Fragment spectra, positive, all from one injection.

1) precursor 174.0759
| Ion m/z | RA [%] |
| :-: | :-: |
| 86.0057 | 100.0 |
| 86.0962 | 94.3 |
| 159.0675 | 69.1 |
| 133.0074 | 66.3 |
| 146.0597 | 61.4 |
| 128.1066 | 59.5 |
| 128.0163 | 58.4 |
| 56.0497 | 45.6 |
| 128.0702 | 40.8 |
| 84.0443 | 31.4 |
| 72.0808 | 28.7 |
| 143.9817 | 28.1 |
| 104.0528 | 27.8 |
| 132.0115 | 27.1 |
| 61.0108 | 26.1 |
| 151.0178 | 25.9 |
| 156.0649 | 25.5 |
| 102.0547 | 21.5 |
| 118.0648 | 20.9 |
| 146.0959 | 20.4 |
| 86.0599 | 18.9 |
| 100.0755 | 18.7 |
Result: The ion is C7H12NO4+. May be an in-source fragment. It comes off at 1.7 min.

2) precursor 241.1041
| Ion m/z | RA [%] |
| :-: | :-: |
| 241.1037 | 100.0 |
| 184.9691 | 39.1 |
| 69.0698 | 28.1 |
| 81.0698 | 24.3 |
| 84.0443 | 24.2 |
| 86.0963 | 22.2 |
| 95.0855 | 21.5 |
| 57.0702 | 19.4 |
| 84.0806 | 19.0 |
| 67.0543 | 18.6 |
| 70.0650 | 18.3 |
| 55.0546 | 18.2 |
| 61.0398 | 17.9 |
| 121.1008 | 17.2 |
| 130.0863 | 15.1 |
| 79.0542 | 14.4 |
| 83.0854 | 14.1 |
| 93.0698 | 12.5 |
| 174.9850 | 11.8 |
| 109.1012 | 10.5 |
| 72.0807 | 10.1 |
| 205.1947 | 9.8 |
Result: Small ions: 84.0443 C4H6NO+, 81.0698 C6H9+, 69.0698 C5H9+. It comes off at 1.7 min.

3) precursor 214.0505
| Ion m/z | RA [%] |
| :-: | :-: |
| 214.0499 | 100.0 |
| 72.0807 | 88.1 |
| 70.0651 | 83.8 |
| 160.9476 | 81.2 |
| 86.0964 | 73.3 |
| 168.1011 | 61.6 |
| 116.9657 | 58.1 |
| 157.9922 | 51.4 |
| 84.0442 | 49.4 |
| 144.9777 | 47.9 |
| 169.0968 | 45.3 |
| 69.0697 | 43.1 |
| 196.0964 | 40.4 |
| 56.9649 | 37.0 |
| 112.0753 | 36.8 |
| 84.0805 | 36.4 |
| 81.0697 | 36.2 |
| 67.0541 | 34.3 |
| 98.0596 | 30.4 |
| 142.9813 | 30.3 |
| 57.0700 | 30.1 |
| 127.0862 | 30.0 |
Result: The ion is C7H13NNaO3S+. Another ion of the same compound would help confirm this. It comes off at 1.8 min.

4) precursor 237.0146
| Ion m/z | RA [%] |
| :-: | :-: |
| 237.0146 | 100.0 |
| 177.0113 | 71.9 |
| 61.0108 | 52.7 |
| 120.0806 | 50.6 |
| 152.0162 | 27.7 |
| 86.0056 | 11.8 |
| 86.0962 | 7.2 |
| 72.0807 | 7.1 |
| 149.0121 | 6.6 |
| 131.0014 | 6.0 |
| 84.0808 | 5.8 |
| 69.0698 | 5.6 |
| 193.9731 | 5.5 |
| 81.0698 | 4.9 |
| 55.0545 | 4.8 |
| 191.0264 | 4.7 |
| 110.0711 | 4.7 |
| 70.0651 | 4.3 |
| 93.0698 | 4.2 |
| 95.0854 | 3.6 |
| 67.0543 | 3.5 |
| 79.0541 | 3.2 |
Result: Assigned ions: 177.0113 C8H5N2OS+, 152.0162 C7H6NOS+, 61.0108 C2H5S+. Tentatively 2-(4,5-dihydro-1,3-thiazol-2-yl)-1,3-benzothiazol-6-ol, Oc1ccc2nc(C3=NCCS3)sc2c1 (C10H8N2OS2, [M+H]+). Class: Benzothiazoles. (p = 0.50). It comes off at 1.8 min.
Chance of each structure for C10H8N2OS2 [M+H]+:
  2-(4,5-dihydro-1,3-thiazol-2-yl)-1,3-benzothiazol-6-ol, Oc1ccc2nc(C3=NCCS3)sc2c1, p=0.50
  2-(4,5-dihydro-1,3-thiazol-2-yl)-1,2-benzothiazol-3-one, O=c1c2ccccc2sn1C1=NCCS1, p=0.04
  2-(4,5-dihydro-1,3-thiazol-2-yl)-1,3-benzothiazol-4-ol, Oc1cccc2sc(C3=NCCS3)nc12, p=0.04
  other, p=0.42

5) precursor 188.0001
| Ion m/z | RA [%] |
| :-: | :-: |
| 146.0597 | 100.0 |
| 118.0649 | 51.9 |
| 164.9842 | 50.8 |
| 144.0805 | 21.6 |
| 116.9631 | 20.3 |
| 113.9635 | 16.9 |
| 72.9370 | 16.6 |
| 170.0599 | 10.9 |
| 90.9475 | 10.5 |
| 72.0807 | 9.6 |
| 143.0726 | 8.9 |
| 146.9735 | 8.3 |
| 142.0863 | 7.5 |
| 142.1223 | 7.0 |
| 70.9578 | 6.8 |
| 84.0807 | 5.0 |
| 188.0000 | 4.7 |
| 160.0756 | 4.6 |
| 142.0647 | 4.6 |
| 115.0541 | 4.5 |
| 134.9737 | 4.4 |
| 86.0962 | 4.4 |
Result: Probably not a sample metabolite as such: iron adduct ion, FeC5H10NO3+. (p = 0.95). It comes off at 2.0 min.

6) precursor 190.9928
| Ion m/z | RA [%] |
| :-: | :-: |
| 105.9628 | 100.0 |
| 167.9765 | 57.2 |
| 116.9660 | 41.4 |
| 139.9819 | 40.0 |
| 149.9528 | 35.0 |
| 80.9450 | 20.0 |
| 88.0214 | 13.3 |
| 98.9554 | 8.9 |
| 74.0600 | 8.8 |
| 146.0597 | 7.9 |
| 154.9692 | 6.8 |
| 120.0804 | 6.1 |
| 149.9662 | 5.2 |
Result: Reads as inorganic or metal-containing ion. (p = 0.80). It comes off at 2.0 min.

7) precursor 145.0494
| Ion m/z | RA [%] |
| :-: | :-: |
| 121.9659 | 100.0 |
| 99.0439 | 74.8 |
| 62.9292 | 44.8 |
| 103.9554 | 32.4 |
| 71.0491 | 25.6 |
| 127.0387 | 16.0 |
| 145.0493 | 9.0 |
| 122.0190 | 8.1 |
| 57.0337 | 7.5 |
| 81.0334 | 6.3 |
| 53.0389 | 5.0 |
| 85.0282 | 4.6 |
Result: Peaks explained: 127.0387 C6H7O3+, 99.0439 C5H7O2+, 71.0491 C4H7O+. The ion is C6H9O4+. Much of the strong signal is not assigned to this ion. It comes off at 2.2 min.

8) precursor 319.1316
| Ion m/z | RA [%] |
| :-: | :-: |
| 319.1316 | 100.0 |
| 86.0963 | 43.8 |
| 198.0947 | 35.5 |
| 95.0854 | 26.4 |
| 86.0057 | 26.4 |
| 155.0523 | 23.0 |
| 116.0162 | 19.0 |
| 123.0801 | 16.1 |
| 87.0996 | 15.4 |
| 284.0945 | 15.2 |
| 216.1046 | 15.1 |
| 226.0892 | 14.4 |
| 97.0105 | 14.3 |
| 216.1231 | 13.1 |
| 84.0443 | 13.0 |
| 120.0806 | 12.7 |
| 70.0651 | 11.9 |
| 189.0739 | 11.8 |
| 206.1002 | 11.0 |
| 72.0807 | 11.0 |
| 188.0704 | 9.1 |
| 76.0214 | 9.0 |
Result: Formula candidates: C13H23N2O5S+ (score 0.43, explains 87%). Precursor loses H2O + NH3 to 284.0945. Small ions: 123.0801 C8H11O+, 95.0854 C7H11+, 86.0963 C5H12N+. It comes off at 2.3 min.

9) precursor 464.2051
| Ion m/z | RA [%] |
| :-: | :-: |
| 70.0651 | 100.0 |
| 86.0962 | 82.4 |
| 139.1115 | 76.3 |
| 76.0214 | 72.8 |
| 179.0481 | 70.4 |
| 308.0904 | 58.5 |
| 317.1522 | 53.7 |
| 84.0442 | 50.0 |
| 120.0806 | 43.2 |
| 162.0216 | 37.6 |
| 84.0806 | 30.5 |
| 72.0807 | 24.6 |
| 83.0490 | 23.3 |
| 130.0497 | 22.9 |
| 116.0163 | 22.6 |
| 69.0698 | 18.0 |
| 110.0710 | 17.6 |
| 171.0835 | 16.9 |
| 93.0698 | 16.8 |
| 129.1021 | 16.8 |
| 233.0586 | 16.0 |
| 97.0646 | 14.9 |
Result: Fragment formulas: 86.0962 C5H12N+, 70.0651 C4H8N+. Likely 4-hydroxynonenal glutathione, CCCCCC(O)C(CC=O)SCC(NC(=O)CCC(N)C(=O)O)C(=O)NCC(=O)O or a close isomer (C19H33N3O8S, [M+H]+). Class: Carboxylic acids and derivatives. (p = 0.83). It comes off at 2.4 min.
Chance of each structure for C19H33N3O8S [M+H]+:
  GSHNA, CCCCCC1OC(O)CC1SCC(NC(=O)CCC(N)C(=O)O)C(=O)NCC(=O)O, p=0.30
  4-hydroxynonenal glutathione, CCCCCC(O)C(CC=O)SCC(NC(=O)CCC(N)C(=O)O)C(=O)NCC(=O)O, p=0.29
  other, p=0.41

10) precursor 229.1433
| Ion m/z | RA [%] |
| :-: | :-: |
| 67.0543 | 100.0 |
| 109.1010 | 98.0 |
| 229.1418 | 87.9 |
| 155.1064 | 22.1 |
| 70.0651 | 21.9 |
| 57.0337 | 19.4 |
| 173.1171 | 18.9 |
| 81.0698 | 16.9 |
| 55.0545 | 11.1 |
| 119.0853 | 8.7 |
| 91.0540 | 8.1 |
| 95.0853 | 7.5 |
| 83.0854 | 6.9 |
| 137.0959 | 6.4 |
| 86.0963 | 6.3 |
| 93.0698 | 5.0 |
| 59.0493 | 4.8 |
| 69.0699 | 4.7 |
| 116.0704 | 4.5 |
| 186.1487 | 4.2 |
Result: Small ions: 155.1064 C9H15O2+, 109.1010 C8H13+, 67.0543 C5H7+. It comes off at 2.4 min.

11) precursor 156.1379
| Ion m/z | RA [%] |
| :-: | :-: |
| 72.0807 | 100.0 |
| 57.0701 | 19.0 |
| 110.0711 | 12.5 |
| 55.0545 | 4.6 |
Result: Assigned ions: 72.0807 C4H10N+, 57.0701 C4H9+, 55.0545 C4H7+. C9H18NO+; most likely C9H17NO as [M+H]+. No structure assigned. (p = 0.85). It comes off at 2.6 min.
Chance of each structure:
  Imagabalin, CCCC(C)CC(N)CC(=O)O as [M+H-H2O]+, p=0.05
  3-methyl-N-(2-methylprop-2-enyl)butanamide, C=C(C)CNC(=O)CC(C)C as [M+H]+, p=0.03
  1-pyrrolidin-1-ylpentan-1-one, CCCCC(=O)N1CCCC1 as [M+H]+, p=0.03
  other, p=0.89

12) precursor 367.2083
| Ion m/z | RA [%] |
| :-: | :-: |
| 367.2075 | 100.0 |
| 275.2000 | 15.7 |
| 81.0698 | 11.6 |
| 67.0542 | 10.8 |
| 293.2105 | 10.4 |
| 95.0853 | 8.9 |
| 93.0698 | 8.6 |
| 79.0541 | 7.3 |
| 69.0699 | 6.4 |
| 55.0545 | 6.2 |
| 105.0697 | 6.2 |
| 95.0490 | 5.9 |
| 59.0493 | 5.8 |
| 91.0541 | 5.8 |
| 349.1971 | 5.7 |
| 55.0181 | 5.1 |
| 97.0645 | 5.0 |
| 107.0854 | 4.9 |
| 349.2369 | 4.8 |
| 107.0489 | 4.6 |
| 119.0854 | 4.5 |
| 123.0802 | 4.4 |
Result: Fragments: 275.2000 C18H27O2+, 81.0698 C6H9+, 67.0542 C5H7+. C18H32NaO6+; most likely C18H32O6 as [M+Na]+. No structure assigned. (p = 0.76). It comes off at 2.6 min.

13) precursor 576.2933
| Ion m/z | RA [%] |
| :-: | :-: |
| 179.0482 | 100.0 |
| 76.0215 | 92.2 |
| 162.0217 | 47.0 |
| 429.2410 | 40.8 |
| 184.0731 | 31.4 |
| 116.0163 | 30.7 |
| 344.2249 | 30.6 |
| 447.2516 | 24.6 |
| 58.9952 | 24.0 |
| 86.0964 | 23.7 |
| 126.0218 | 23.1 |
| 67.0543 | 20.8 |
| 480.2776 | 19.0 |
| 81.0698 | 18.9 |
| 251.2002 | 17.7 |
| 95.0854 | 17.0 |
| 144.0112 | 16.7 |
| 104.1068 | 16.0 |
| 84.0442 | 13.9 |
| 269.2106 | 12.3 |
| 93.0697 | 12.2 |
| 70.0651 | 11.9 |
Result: Formula candidates: C26H46N3O9S+ (score 0.82, explains 96%). Top candidate: [M+H]+ of C26H45N3O9S. Under C26H46N3O9S+: assigned ions: 429.2410 C21H37N2O5S+, 162.0217 C5H8NO3S+, 116.0163 C4H6NOS+, 76.0215 C2H6NS+. Precursor loses C5H7NO3 to 447.2516. It comes off at 2.6 min.

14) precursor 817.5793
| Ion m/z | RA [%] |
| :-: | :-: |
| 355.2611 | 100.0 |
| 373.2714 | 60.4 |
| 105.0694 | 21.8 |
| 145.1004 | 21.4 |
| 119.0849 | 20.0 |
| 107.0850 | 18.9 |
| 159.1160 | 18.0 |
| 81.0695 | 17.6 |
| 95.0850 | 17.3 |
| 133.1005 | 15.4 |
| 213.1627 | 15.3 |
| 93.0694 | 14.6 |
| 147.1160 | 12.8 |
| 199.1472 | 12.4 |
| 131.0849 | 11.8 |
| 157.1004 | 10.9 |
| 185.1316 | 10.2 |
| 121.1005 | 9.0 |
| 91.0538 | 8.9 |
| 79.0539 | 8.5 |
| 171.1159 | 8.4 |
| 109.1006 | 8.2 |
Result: Peaks explained: 145.1004 C11H13+, 119.0849 C9H11+, 107.0850 C8H11+, 105.0694 C8H9+. The ion is C48H81O10+. Class: Steroids and steroid derivatives. (p = 1.00). It comes off at 2.7 min.
Chance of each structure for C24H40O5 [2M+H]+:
  cholic acid, CC(CCC(=O)O)C1CCC2C3C(O)CC4CC(O)CCC4(C)C3CC(O)C12C, p=0.30
  other, p=0.70

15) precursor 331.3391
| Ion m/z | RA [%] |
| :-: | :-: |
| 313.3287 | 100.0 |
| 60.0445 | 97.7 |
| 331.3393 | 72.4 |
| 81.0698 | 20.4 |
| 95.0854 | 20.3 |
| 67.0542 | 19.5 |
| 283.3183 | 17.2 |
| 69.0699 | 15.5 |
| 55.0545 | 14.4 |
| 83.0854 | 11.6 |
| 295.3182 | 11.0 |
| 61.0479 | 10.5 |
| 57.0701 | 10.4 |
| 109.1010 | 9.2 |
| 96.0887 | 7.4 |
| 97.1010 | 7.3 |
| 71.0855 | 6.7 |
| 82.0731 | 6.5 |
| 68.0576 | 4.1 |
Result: Tentative composition C20H44NO2+. What was isolated is the M+1 isotope of that ion. (p = 0.69). It comes off at 2.9 min.

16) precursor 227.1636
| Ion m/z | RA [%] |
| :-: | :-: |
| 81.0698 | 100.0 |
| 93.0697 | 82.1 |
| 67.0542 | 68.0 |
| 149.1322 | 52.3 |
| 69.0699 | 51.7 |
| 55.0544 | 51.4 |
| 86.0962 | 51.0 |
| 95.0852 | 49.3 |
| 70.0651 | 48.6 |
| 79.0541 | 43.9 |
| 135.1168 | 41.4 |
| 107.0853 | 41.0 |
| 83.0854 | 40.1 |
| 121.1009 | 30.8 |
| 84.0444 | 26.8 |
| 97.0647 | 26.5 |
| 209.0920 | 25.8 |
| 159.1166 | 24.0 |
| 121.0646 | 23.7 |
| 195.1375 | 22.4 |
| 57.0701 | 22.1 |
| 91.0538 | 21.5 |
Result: Precursor loses CH4O to 195.1375. Small ions: 93.0697 C7H9+, 81.0698 C6H9+, 67.0542 C5H7+. It comes off at 3.1 min.

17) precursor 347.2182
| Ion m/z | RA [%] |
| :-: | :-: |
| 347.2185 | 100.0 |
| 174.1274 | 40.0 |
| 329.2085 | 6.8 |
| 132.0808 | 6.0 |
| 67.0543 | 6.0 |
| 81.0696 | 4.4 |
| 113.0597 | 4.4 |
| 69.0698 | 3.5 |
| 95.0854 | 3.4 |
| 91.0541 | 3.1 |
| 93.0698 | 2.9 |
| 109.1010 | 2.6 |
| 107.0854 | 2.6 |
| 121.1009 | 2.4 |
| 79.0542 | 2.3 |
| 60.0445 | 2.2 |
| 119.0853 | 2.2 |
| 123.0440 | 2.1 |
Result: Fragments: 329.2085 C19H30NaO3+, 113.0597 C6H9O2+, 81.0696 C6H9+, 67.0543 C5H7+. Tentative composition C19H32NaO4+. It comes off at 3.1 min.

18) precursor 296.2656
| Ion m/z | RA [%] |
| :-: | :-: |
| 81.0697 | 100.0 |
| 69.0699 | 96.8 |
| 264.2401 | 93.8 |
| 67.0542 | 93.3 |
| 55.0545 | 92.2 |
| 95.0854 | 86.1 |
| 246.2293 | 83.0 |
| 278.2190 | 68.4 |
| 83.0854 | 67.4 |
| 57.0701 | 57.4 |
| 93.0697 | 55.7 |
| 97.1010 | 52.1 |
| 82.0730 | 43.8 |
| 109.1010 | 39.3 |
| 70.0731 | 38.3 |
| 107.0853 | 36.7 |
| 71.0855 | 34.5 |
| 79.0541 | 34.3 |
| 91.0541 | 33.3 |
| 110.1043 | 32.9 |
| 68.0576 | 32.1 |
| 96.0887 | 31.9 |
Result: Tentatively the lipid FA 18:1;O methyl ester (C19H36O3, [M+H-H2O]+). What was isolated is the M+1 isotope of that ion. (p = 0.62). It comes off at 3.2 min.

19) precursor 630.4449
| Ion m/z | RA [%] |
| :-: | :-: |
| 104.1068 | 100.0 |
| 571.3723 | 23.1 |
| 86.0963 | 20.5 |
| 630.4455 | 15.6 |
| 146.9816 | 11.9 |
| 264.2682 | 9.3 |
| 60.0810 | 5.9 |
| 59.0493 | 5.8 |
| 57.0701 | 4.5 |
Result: Fragment formulas: 571.3723 C29H57NaO7P+, 104.1068 C5H14NO+. Likely the lipid LPC 24:0 (C32H66NO7P, [M+Na]+). (p = 0.78). It comes off at 3.3 min.

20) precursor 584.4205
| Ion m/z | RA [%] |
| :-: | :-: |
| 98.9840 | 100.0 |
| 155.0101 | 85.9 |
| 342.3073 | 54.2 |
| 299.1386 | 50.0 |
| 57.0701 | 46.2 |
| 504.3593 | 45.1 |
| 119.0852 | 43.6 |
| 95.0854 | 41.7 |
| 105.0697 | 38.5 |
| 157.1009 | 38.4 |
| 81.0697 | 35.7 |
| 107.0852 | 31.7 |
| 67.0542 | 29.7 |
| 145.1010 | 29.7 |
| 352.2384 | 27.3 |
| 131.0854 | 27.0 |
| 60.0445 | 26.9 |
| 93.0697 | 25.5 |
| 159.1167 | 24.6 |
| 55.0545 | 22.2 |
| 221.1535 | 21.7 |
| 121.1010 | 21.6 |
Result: Small ions: 119.0852 C9H11+, 95.0854 C7H11+, 57.0701 C4H9+. It comes off at 3.4 min.

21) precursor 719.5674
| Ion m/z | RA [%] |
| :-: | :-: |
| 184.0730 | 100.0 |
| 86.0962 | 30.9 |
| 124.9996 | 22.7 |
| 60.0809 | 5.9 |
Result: C39H80N2O7P+; most likely C39H79N2O7P as [M+H]+. No structure assigned. (p = 0.87). It comes off at 3.4 min.

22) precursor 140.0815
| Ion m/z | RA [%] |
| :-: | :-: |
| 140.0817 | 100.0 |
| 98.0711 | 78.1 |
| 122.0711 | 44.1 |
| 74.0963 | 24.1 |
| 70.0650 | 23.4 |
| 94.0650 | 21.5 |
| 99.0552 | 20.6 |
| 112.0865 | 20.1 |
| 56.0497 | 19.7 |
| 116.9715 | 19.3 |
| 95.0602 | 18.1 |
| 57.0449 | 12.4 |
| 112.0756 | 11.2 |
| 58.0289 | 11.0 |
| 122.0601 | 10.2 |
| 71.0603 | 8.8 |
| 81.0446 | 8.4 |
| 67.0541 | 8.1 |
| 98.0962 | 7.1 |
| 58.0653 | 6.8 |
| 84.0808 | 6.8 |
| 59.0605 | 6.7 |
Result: Peaks explained: 122.0711 C6H8N3+, 98.0711 C4H8N3+. C6H10N3O+; most likely C6H9N3O as [M+H]+. No structure assigned. (p = 0.73). It comes off at 3.6 min.

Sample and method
Source: Mus musculus
Acquired on: Q Exactive
Study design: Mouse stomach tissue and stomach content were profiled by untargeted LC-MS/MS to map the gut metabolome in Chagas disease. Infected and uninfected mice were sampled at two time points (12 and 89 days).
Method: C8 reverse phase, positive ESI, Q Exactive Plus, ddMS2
Stomach position: middle
Time: 89 days
Material: stomach tissue
Health: uninfected
Project: Mice GIMap Stomach Positive
